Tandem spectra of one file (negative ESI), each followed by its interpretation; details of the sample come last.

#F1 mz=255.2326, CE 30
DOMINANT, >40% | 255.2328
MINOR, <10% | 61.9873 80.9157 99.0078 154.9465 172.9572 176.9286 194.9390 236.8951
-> Tentative composition C16H31O2-. A better scan would help confirm this. Elutes at 4.5 min.

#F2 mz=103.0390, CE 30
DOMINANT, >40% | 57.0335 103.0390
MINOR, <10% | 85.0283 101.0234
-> Neutral losses: CH2O2 to 57.0335. No confident formula. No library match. Elutes at 4.5 min.

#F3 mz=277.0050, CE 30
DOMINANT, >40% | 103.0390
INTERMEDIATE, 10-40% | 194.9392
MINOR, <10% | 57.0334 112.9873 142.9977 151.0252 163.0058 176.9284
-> Formula candidates: C9H10ClN2O4S- 0.42; C6H13O8S2- 0.24. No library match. Elutes at 4.5 min.

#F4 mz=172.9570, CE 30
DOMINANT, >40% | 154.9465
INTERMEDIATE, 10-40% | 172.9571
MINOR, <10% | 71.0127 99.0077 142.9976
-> Reads as inorganic or metal-containing ion. Estimated probability 0.80. Elutes at 4.5 min.

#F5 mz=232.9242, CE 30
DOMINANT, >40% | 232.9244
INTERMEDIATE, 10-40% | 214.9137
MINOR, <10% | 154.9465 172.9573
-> Reads as inorganic or metal-containing ion. Estimated probability 0.80. Elutes at 4.6 min.

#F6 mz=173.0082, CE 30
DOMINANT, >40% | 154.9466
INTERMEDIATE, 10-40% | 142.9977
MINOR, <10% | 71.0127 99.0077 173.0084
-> Ion formula C6H5O6-; adduct and structure open. A better scan would help confirm this. Much of the strong signal is not assigned to this ion. The spectrum may be mixed. Elutes at 4.5 min.

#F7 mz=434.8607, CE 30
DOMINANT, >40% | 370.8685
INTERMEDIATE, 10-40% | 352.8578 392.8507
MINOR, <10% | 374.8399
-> Reads as inorganic or metal-containing ion. Estimated probability 0.80. Elutes at 4.5 min.

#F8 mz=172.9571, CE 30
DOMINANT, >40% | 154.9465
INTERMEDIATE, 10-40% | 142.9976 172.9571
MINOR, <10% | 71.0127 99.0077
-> Reads as inorganic or metal-containing ion. Estimated probability 0.80. Elutes at 4.5 min.

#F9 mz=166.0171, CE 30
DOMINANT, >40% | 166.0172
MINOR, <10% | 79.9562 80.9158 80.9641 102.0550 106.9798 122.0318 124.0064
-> Likely N-Acetyltaurine, CC(=O)NCCS(=O)(=O)O (C4H9NO4S, [M-H]-). Class: Organic sulfonic acids and derivatives. Estimated probability 0.75. Elutes at 4.4 min.
Chance of each structure for C4H9NO4S [M-H]-: 0.75 N-Acetyltaurine, CC(=O)NCCS(=O)(=O)O | 0.25 something else
Fragment ions: 80.9641 = HO3S- | 102.0550 = C4H8NO2- | 106.9798 = C2H3O3S- | 124.0064 = C2H6NO3S- taurine | 166.0172 = precursor

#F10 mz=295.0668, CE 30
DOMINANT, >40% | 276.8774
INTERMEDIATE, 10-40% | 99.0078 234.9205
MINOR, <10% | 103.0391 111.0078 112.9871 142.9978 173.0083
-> Tentative composition C10H15O10-. This ion alone may not settle the call. Much of the strong signal is not assigned to this ion. Elutes at 4.5 min.

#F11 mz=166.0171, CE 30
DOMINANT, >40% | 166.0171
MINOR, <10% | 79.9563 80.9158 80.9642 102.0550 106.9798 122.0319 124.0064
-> Likely N-Acetyltaurine, CC(=O)NCCS(=O)(=O)O (C4H9NO4S, [M-H]-). Class: Organic sulfonic acids and derivatives. Estimated probability 0.75. Elutes at 4.5 min.
Chance of each structure for C4H9NO4S [M-H]-: 0.75 N-Acetyltaurine, CC(=O)NCCS(=O)(=O)O | 0.25 something else
Fragment ions: 80.9642 = HO3S- | 102.0550 = C4H8NO2- | 106.9798 = C2H3O3S- | 124.0064 = C2H6NO3S- taurine | 166.0171 = precursor

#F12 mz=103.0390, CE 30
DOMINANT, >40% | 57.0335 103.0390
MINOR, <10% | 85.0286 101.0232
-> Neutral losses: CH2O2 to 57.0335. No confident formula. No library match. Elutes at 4.6 min.

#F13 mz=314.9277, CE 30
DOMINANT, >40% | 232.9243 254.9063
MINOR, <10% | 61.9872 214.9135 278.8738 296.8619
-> Reads as inorganic or metal-containing ion. Estimated probability 0.80. Elutes at 4.6 min.

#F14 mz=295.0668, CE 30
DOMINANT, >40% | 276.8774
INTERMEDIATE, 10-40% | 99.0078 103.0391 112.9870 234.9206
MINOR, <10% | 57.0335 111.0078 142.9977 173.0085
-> Tentative composition C10H15O10-. This ion alone may not settle the call. Much of the strong signal is not assigned to this ion. Elutes at 4.6 min.

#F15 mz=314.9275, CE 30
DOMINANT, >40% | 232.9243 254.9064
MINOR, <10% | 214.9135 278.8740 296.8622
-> Reads as inorganic or metal-containing ion. Estimated probability 0.80. Elutes at 4.5 min.

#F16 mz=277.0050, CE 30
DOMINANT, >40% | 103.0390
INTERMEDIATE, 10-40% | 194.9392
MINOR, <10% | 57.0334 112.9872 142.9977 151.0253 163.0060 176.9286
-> Formula candidates: C9H10ClN2O4S- 0.42; C6H13O8S2- 0.21. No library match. Elutes at 4.4 min.

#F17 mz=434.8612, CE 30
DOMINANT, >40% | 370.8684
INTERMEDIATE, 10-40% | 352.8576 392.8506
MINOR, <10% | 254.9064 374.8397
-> Reads as inorganic or metal-containing ion. Estimated probability 0.80. Elutes at 4.6 min.

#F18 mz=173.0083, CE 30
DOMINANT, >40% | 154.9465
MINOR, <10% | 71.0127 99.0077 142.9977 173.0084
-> Ion formula C6H5O6-; adduct and structure open. A better scan would help confirm this. Much of the strong signal is not assigned to this ion. The spectrum may be mixed. Elutes at 4.5 min.

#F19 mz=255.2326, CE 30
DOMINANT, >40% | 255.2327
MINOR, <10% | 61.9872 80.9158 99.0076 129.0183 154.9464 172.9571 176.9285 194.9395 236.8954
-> Tentative composition C16H31O2-. A better scan would help confirm this. Elutes at 4.5 min.

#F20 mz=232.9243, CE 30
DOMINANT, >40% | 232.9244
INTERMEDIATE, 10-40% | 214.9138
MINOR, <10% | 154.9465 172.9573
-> Reads as inorganic or metal-containing ion. Estimated probability 0.80. Elutes at 4.5 min.

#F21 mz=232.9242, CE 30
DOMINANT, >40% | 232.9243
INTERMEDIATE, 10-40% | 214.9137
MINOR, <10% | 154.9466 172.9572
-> Reads as inorganic or metal-containing ion. Estimated probability 0.80. Elutes at 4.5 min.

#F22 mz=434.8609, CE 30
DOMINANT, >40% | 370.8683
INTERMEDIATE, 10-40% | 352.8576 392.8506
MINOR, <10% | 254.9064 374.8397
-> Reads as inorganic or metal-containing ion. Estimated probability 0.80. Elutes at 4.4 min.

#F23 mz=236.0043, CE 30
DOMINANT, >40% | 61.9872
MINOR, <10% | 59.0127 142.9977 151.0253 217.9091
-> Formula candidates: C6H6NO9- 0.73; C7H10NO4S2- 0.26. If C6H6NO9-: assigned ions: 142.9977 C5H3O5-, 59.0127 C2H3O2-. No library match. Elutes at 4.5 min.

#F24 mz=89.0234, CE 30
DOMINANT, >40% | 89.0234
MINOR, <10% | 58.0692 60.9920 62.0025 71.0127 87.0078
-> C3H5O3-; most likely C3H6O3 as [M-H]-. No structure assigned. Elutes at 4.4 min.

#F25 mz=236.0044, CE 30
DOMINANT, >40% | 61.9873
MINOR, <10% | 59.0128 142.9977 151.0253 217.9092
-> Formula candidates: C6H6NO9- 0.70; C7H10NO4S2- 0.29. If C6H6NO9-: main product ions: 142.9977 C5H3O5-, 59.0128 C2H3O2-. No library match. Elutes at 4.5 min.

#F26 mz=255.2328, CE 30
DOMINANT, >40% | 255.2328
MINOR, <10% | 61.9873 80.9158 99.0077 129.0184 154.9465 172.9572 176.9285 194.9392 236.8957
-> Tentative composition C16H31O2-. A better scan would help confirm this. Elutes at 4.4 min.

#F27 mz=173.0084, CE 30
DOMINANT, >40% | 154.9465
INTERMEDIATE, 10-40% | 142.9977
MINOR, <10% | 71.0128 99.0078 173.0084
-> Ion formula C6H5O6-; adduct and structure open. A better scan would help confirm this. Much of the strong signal is not assigned to this ion. The spectrum may be mixed. Elutes at 4.6 min.

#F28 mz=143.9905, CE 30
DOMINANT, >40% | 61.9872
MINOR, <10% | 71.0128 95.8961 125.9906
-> Reads as inorganic or metal-containing ion. Estimated probability 0.65. Elutes at 4.6 min.

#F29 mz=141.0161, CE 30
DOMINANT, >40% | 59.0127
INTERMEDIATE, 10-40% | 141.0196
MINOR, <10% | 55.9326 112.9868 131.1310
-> Tentative composition C4H6NaO4-. This ion alone may not settle the call. Estimated probability 0.60. Elutes at 4.6 min.
Fragment ions: 59.0127 = C2H3O2-

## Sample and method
Source: Mus musculus
MS platform: Thermo Q Exactive HF-X Orbitrap
Material: Liver
Extract: acetonitrile/methanol/water 4/4/2
Genotype: hepatic Pptc7 knockout
Treatment: fasting 18 h
Method: HILIC negative mode
Title: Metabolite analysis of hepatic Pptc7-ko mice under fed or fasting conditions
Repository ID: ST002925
